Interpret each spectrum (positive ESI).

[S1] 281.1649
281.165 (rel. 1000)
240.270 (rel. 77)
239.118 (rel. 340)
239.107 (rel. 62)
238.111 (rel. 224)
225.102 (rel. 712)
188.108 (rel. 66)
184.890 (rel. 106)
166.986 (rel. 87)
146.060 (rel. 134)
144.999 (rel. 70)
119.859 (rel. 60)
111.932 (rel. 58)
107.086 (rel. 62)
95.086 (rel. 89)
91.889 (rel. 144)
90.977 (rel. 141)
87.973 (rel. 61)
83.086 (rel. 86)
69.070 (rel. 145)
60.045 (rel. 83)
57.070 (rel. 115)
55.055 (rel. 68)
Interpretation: Ion formula probably C18H21N2O+. Observed at 427 s.
Peak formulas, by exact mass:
m/z 55.055 C4H7+
m/z 57.070 C4H9+
m/z 60.045 C2H6NO+
m/z 69.070 C5H9+
m/z 83.086 C6H11+
m/z 95.086 C7H11+
m/z 107.086 C8H11+
m/z 146.060 C9H8NO+
m/z 188.108 C12H14NO+ (C6H7N lost)
m/z 225.102 C14H13N2O+ (C4H8 lost)
m/z 238.111 C15H14N2O+•
m/z 239.118 C15H15N2O+ (C3H6 lost)
m/z 281.165 C18H21N2O+ precursor

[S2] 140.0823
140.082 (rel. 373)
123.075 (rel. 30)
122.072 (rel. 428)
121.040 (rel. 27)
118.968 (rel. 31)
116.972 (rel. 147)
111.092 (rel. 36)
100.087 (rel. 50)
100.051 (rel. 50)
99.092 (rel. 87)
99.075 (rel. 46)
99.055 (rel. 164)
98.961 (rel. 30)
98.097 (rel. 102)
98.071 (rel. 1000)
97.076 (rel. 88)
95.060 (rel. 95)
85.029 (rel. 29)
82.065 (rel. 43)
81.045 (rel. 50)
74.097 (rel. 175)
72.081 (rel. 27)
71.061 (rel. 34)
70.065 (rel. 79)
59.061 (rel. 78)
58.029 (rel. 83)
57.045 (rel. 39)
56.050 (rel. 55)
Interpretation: Likely formula C6H9N3O ([M+H]+, ion C6H10N3O+). Observed at 431 s.
Peak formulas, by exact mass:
m/z 56.050 C3H6N+ (C3H4N2O lost)
m/z 58.029 C2H4NO+ (C4H6N2 lost)
m/z 59.061 C2H7N2+ (C4H3NO lost)
m/z 70.065 C4H8N+ (C2H2N2O lost)
m/z 81.045 C4H5N2+ (C2H5NO lost)
m/z 82.065 C5H8N+ (CH2N2O lost)
m/z 95.060 C5H7N2+ (CH3NO lost)
m/z 97.076 C5H9N2+ (HNCO lost)
m/z 98.071 C4H8N3+ (C2H2O lost)
m/z 99.055 C4H7N2O+ (C2H3N lost)
m/z 100.051 C3H6N3O+ (C3H4 lost)
m/z 122.072 C6H8N3+ (H2O lost)
m/z 140.082 C6H10N3O+ precursor

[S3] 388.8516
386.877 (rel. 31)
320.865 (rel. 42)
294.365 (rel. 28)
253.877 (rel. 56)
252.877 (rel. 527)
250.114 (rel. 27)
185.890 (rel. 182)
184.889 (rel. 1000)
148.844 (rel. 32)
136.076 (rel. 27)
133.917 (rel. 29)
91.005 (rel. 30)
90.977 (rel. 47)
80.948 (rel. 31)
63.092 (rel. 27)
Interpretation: Likely inorganic or metal-containing ion. Observed at 425 s.

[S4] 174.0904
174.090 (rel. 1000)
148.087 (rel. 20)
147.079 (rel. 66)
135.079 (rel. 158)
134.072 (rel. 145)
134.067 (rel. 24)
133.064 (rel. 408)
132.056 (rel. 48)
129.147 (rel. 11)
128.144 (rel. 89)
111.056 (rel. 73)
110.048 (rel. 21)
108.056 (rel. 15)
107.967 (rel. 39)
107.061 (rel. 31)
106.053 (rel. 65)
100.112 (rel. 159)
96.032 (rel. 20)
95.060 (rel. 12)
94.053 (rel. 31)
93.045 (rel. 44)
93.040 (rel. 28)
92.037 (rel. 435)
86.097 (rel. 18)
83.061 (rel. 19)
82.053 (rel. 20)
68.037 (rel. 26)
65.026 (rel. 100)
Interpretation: Mass differences fit HCN to 147.079. Fragments with one fitting formula: 134.072 C7H8N3+, 132.056 C7H6N3+, 107.061 C6H7N2+, 100.112 C6H14N+. Observed at 430 s.

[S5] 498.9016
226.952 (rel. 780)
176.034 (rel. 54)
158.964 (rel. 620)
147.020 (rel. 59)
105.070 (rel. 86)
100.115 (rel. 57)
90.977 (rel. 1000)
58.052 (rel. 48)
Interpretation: Likely salt cluster ion: C7H3O10F6Na6+. Observed at 427 s.

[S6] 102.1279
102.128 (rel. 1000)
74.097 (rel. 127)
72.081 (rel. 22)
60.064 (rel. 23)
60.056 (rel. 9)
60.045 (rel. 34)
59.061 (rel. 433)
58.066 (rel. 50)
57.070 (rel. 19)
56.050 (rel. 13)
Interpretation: Ion formula C6H16N+; adduct and structure open. Observed at 430 s.

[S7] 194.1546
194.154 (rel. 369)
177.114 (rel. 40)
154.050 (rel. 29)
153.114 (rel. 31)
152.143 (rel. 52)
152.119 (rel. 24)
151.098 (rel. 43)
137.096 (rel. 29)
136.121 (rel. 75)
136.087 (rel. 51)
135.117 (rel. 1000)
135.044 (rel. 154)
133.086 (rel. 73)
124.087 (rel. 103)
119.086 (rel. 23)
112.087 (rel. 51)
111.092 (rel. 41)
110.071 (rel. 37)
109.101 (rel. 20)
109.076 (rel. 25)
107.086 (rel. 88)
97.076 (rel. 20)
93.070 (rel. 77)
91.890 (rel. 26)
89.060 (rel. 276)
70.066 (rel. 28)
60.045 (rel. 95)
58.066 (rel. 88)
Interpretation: Ion formula probably C12H20NO+. A better scan would help confirm this. Observed at 425 s.
Peak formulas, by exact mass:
m/z 58.066 C3H8N+
m/z 60.045 C2H6NO+
m/z 93.070 C7H9+
m/z 107.086 C8H11+ (C4H9NO lost)
m/z 135.117 C10H15+ (C2H5NO lost)
m/z 152.143 C10H18N+ (C2H2O lost)
m/z 194.154 C12H20NO+ precursor

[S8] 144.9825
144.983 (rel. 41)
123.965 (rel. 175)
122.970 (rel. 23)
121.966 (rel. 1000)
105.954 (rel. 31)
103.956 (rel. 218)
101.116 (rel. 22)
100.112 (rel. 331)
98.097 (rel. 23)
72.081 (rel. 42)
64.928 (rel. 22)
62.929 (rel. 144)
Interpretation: Likely inorganic or metal-containing ion. Observed at 426 s.

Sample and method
Species: Homo sapiens
Mass spectrometer: Q Exactive
Preparation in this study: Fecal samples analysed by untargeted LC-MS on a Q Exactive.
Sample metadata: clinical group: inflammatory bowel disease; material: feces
Study: IBD Stool Samples Metabolomics
Accession: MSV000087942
